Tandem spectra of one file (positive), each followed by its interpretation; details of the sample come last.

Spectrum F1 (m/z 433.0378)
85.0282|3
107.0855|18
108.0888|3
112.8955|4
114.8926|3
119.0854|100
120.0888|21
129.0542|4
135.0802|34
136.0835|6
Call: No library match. No confident formula. Fragments with one fitting formula: 135.0802 C9H11O+, 119.0854 C9H11+, 107.0855 C8H11+. Elutes at 31 s.

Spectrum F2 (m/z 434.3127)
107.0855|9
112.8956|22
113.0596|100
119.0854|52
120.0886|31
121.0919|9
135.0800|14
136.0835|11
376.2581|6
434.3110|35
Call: Ion formula probably C23H40N5O3+. Another ion of the same compound would help confirm this. Elutes at 33 s.

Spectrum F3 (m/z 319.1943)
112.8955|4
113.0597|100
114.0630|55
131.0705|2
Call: Ion formula probably C15H28NO6+. What was isolated is the M+1 isotope of that ion. Elutes at 33 s.

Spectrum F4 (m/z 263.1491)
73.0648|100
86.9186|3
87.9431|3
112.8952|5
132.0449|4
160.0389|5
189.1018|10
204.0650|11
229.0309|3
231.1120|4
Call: Likely formula C12H22O6 ([M+H]+, ion C12H23O6+). Elutes at 34 s.
Ranked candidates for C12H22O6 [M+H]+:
- 0.32 Etoglucid, C(COCCOCC1CO1)OCCOCC1CO1
- 0.68 none of these

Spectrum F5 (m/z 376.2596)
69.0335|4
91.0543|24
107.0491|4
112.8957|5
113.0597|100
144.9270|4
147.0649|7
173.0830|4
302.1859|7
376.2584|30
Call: Ion formula probably C21H34N3O3+. Elutes at 34 s.

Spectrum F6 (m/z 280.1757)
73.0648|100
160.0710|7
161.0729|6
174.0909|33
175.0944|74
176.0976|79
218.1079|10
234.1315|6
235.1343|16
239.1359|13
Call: The ion is C12H26NO6+. A better scan would help confirm this. Much of the strong signal is not assigned to this ion. Elutes at 35 s.

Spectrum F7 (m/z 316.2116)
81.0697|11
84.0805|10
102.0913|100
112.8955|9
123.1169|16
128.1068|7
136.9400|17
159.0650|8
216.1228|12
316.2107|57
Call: Likely formula C16H29NO5 ([M+H]+, ion C16H30NO5+). Elutes at 38 s.
Ranked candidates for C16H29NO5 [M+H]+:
- 0.11 COC(=O)CCC(=O)OCCN1C(C)(C)CC(O)CC1(C)C
- 0.03 CC1(C)CC(OC(=O)CCCC(=O)O)CC(C)(C)N1CCO (in silico)
- 0.03 COC(=O)CCC(=O)OC1CC(C)(C)N(CCO)C(C)(C)C1 (in silico)
- 0.83 none of these

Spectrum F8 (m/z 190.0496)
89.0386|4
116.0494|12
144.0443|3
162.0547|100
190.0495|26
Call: [M+H]+ of C10H7NO3; best candidate, uncertain: Kynurenic acid, O=C(O)c1cc(=O)c2ccccc2[nH]1. Elutes at 41 s.
Ranked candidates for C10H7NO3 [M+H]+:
- 0.64 Kynurenic acid, O=C(O)c1cc(=O)c2ccccc2[nH]1
- 0.05 8-hydroxy-2-quinolinecarboxylic acid, O=C(O)c1ccc2cccc(O)c2n1
- 0.31 none of these

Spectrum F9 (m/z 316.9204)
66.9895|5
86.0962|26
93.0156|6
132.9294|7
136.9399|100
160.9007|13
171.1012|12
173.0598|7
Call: Reads as inorganic or metal-containing ion. A better scan would help confirm this. Elutes at 51 s.

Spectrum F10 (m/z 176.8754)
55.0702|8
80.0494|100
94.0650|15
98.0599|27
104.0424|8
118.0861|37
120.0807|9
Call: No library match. No confident formula. Elutes at 54 s.

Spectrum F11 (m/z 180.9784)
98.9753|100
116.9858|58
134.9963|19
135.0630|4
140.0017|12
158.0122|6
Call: Reads as inorganic or metal-containing ion. Elutes at 57 s.

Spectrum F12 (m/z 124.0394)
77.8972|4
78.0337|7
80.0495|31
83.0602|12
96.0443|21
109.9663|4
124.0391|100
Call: [M+H]+ of C6H5NO2; probably nicotinic acid, O=C(O)c1cccnc1 or a near isomer. Elutes at 57 s.
Ranked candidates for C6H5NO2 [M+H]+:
- 0.47 nicotinic acid, O=C(O)c1cccnc1
- 0.07 Isonicotinic acid, O=C(O)c1ccncc1
- 0.03 1,4-dihydrofuro[3,4-b]pyrrol-6-one, O=C1OCc2cc[nH]c21
- 0.43 none of these

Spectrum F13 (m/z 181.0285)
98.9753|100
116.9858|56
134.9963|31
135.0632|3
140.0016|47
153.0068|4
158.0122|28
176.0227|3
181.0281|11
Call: Likely calcium adduct ion: CaC6H9N2O2+. Elutes at 60 s.

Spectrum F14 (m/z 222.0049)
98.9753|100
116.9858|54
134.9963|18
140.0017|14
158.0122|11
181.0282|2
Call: Likely calcium adduct ion: CaC6H9NO4Na+. Elutes at 65 s.

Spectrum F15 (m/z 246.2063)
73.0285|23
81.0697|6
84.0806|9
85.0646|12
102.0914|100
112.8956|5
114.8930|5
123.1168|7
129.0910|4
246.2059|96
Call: [M+H]+ of C13H27NO3, probably CC1(C)CC(OCCO)CC(C)(C)N1CCO. Elutes at 72 s.
Ranked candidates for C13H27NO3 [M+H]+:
- 0.71 CC1(C)CC(OCCO)CC(C)(C)N1CCO
- 0.03 1,3-bis(2-hydroxyethyl)-2,2,6,6-tetramethylpiperidin-4-ol, CC1(C)CC(O)C(CCO)C(C)(C)N1CCO
- 0.26 none of these

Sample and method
Mass spectrometer: Thermo Fusion
Run type: standard
Material: metabolite standards
Method: positive ion mode
Study: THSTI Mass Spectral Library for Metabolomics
